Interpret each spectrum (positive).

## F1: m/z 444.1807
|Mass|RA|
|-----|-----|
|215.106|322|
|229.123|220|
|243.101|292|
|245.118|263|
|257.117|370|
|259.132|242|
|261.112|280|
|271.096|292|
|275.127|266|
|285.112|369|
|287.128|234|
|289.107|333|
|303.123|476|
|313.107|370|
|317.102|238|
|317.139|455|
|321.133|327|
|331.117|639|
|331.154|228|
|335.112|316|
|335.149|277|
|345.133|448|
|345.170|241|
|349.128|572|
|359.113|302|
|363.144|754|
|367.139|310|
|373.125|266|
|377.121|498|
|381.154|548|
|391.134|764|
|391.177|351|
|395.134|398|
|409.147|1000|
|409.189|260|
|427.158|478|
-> Reads as metal adduct ion. Confidence 0.62. Observed at 222 s.

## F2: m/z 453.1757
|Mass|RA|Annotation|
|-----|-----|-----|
|109.065|583|C7H9O+|
|157.101|512|C12H13+|
|163.076|453|C10H11O2+|
|173.096|461|C12H13O+|
|175.075|502|C11H11O2+|
|189.091|491|C12H13O2+|
|215.106|502|C14H15O2+|
|227.106|589|C15H15O2+|
|229.121|511||
|241.123|651|C16H17O2+|
|243.102|464|C15H15O3+|
|251.107|487||
|253.123|472|C17H17O2+|
|255.102|486|C16H15O3+|
|255.138|644|C17H19O2+|
|269.117|780|C17H17O3+|
|271.135|504||
|283.097|466||
|283.133|603|C18H19O3+|
|297.112|573||
|301.144|492|C18H21O4+|
|311.128|730|C19H19O4+|
|315.123|489|C18H19O5+|
|325.143|524|C20H21O4+|
|329.139|842|C19H21O5+|
|339.123|477|C20H19O5+|
|343.117|531|C19H19O6+|
|343.155|605|C20H23O5+|
|357.133|698|C20H21O6+ (loss of C2H8O4)|
|371.150|713|C21H23O6+ (loss of CH6O4)|
|375.146|624||
|385.129|482|C21H21O7+ (loss of CH8O3)|
|389.160|810|C21H25O7+ (loss of CH2O2 + H2O)|
|407.177|479||
|417.153|925|C22H25O8+ (loss of 2 H2O)|
|435.168|1000||
-> Likely formula C22H28O10 ([M+H]+, ion C22H29O10+). This scan alone may not settle the call. Confidence 0.81. Observed at 222 s.

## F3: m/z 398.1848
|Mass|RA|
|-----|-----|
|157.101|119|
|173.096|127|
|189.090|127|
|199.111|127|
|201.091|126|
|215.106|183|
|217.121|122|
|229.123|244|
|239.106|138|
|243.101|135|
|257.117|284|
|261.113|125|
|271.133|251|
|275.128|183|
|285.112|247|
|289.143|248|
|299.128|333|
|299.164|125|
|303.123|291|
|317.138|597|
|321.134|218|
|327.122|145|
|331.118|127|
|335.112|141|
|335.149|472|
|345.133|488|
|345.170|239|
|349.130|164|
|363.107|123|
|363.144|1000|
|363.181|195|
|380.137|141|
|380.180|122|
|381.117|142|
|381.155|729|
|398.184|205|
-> Low-mass fragments fit 157.101 C12H13+. Observed at 220 s.

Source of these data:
Source given for the study: environmental samples
Mass spectrometer: Q Exactive
Preparation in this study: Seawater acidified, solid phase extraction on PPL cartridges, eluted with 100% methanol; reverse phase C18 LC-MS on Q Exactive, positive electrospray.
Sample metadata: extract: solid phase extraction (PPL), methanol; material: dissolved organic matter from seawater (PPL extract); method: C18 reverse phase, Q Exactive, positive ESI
Project: Lab ETNP 2017 and 2018
